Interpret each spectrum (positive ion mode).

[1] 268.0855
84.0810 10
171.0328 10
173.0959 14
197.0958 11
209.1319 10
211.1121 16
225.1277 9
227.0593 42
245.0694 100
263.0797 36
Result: Probably not a sample metabolite as such: calcium adduct ion, CaC11H18NO4+. Confidence 0.61. Retention 196 s.

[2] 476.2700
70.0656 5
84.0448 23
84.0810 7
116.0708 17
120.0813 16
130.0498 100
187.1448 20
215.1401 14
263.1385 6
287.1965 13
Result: Small ions: 130.0498 C5H8NO3+, 120.0813 C8H10N+, 116.0708 C5H10NO2+, 84.0810 C5H10N+, 84.0448 C4H6NO+. Often a marker: 120.0813 (phenylalanine immonium), 84.0448 (glutamate or glutamine fragment); isomers are possible. Formula: undetermined. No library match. Retention 193 s.

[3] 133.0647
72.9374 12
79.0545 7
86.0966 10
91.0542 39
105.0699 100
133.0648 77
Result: Precursor loses CO to 105.0699, C2H2O to 91.0542. Small ions: 105.0699 C8H9+, 91.0542 C7H7+, 86.0966 C5H12N+, 79.0545 C6H7+. Often a marker: 91.0542 (benzyl or tropylium); isomers are possible. Formula: undetermined. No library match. Retention 198 s.

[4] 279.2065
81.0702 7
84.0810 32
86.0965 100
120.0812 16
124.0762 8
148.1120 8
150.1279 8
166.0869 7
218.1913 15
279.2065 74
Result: Ion formula probably C16H27N2O2+. This scan alone may not settle the call. Confidence 0.75. Retention 194 s.

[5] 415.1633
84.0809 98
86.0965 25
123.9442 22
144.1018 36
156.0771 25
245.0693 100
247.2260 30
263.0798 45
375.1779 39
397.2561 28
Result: Small ions: 144.1018 C7H14NO2+, 86.0965 C5H12N+, 84.0809 C5H10N+. Often a marker: 86.0965 (leucine or isoleucine immonium), 84.0809 (lysine or pipecolate immonium); isomers are possible. Formula: undetermined. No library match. Retention 197 s.

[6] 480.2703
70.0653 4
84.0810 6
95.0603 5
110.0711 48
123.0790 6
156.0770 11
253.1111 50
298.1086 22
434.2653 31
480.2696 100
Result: Precursor loses CH2O2 to 434.2653. Small ions: 156.0770 C6H10N3O2+, 110.0711 C5H8N3+, 95.0603 C5H7N2+, 84.0810 C5H10N+, 70.0653 C4H8N+. Often a marker: 110.0711 (histidine immonium); isomers are possible. Formula: undetermined. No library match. Retention 197 s.

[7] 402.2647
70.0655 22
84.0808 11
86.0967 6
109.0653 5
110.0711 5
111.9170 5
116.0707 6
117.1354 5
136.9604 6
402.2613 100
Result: Small ions: 116.0707 C5H10NO2+, 110.0711 C5H8N3+, 109.0653 C7H9O+, 86.0967 C5H12N+, 84.0808 C5H10N+, 70.0655 C4H8N+. Often a marker: 110.0711 (histidine immonium), 86.0967 (leucine or isoleucine immonium), 84.0808 (lysine or pipecolate immonium); isomers are possible. Ranked ion formulas (unconfirmed): C24H36NO4+ (57% of fragment height). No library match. Retention 193 s.

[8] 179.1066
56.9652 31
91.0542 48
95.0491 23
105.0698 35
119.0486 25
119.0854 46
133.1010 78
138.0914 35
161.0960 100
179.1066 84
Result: Precursor loses H2O to 161.0960, CH2O2 to 133.1010, C2H4O2 to 119.0854. Small ions: 133.1010 C10H13+, 119.0854 C9H11+, 105.0698 C8H9+, 95.0491 C6H7O+, 91.0542 C7H7+. Often a marker: 91.0542 (benzyl or tropylium); isomers are possible. Ranked ion formulas (unconfirmed): C11H15O2+ (70% of fragment height). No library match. Retention 193 s.

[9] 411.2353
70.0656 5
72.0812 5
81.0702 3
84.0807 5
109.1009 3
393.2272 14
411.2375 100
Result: Small ions: 109.1009 C8H13+, 84.0807 C5H10N+, 81.0702 C6H9+, 72.0812 C4H10N+, 70.0656 C4H8N+. Often a marker: 84.0807 (lysine or pipecolate immonium), 70.0656 (proline immonium); isomers are possible. Formula: undetermined. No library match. Retention 198 s.

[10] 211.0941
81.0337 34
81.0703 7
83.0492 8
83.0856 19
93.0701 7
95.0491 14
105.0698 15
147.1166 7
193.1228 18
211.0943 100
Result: Small ions: 83.0856 C6H11+, 83.0492 C5H7O+, 81.0703 C6H9+. Formula: undetermined. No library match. Retention 195 s.

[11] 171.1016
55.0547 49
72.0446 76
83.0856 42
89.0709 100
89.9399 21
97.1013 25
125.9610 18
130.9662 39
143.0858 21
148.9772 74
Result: Precursor loses C2H2O3 to 97.1013. The ion is C9H15O3+. This scan alone may not settle the call. Much of the strong signal is not assigned to this ion. Retention 196 s.

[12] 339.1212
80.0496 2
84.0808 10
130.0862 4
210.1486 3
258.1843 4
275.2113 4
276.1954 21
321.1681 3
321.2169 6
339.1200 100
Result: Small ions: 130.0862 C6H12NO2+, 84.0808 C5H10N+, 80.0496 C5H6N+. Often a marker: 84.0808 (lysine or pipecolate immonium); isomers are possible. Formula: undetermined. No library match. Retention 196 s.

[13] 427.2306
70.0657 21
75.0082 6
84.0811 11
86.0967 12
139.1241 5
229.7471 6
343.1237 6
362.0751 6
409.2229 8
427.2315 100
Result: Small ions: 86.0967 C5H12N+, 84.0811 C5H10N+, 75.0082 C2H3O3+, 70.0657 C4H8N+. Often a marker: 86.0967 (leucine or isoleucine immonium), 84.0811 (lysine or pipecolate immonium), 70.0657 (proline immonium); isomers are possible. Formula: undetermined. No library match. Retention 194 s.

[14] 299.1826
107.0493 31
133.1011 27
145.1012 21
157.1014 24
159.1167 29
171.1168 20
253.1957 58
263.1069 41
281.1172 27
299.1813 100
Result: Small ions: 171.1168 C13H15+, 159.1167 C12H15+, 157.1014 C12H13+, 145.1012 C11H13+, 133.1011 C10H13+. Formula: undetermined. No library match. Retention 198 s.

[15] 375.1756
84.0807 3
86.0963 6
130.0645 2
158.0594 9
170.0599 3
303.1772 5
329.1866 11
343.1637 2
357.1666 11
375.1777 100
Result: Small ions: 130.0645 C9H8N+, 86.0963 C5H12N+, 84.0807 C5H10N+. Often a marker: 130.0645 (indole methylene), 86.0963 (leucine or isoleucine immonium), 84.0807 (lysine or pipecolate immonium); isomers are possible. Formula: undetermined. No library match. Retention 197 s.

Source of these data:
Organism: Mus musculus
Acquired on: Q Exactive
Sample: extract: methanol-water (1:1); method: C18 reverse phase, positive mode, Q Exactive; treatment: BBS (control); strain: C57BL/6N; sleep: sleep deprivation; material: stool; latitude and longitude as deposited: 42.06 N, 87.67 W; time: surgery
Title: ONR Primary - Stool
Tags: sleep, GNPS, ONR, Stool, Metabolomics
Accession: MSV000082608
